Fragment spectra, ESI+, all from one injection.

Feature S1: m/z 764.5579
**+++ over 25%** 175.1336 [C9H19O3+], 117.0905 [C6H13O2+], 233.1741 [C12H25O4+], 337.1082, 204.1517, 291.2148, 262.1966, 115.0752 [C6H11O2+], 137.1069
**++ 5 to 25%** 761.5862
What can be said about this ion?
Tentatively the lipid PC 36:4 (C44H80NO8P, [M+H-H2O]+). A better scan would help confirm this. Confidence 0.68. tR 514 s.

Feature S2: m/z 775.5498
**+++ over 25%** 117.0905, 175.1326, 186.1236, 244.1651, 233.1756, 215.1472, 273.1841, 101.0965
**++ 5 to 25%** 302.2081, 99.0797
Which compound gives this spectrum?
Low-mass fragments fit 101.0965 C6H13O+. Formula: undetermined. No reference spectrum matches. tR 515 s.

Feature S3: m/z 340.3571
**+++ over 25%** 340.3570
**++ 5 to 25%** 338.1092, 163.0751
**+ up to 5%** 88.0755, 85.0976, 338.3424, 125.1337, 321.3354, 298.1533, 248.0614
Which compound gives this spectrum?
Ion formula probably C22H46NO+. A better scan would help confirm this. tR 515 s.

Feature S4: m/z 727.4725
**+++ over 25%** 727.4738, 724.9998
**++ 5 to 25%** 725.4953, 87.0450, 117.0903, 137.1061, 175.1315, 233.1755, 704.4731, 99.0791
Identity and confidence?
Formula: undetermined. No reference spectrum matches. tR 515 s.

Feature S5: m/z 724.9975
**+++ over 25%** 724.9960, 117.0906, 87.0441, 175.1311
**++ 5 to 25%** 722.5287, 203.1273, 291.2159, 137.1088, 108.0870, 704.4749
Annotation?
Low-mass fragments fit 87.0441 C4H7O2+. Formula: undetermined. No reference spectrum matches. tR 515 s.

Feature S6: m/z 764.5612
**+++ over 25%** 117.0905 [C6H13O2+], 233.1768 [C15H23NO+•], 175.1327 [C9H19O3+], 115.0738, 101.0952 [C6H13O+], 204.1556, 108.0857, 99.0800 [C6H11O+]
**++ 5 to 25%** 87.0447 [C4H7O2+], 101.0693
Best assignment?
Tentatively the lipid PC 36:4 (C44H80NO8P, [M+H-H2O]+). A better scan would help confirm this. Confidence 0.67. tR 515 s.

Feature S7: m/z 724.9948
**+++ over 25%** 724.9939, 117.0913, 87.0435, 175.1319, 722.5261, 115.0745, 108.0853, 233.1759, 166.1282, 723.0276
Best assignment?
Low-mass fragments fit 117.0913 C6H13O2+, 87.0435 C4H7O2+. Formula: undetermined. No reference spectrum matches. tR 516 s.

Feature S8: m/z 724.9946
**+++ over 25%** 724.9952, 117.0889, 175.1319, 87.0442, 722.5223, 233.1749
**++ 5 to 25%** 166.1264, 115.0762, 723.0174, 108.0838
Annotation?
Low-mass fragments fit 87.0442 C4H7O2+. Formula: undetermined. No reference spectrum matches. tR 517 s.

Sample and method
Sample origin: Homo sapiens
Acquired on: maXis
Material: feces
Study: Danone fermentation study
Keywords: fecal, fermentation, fermented foods
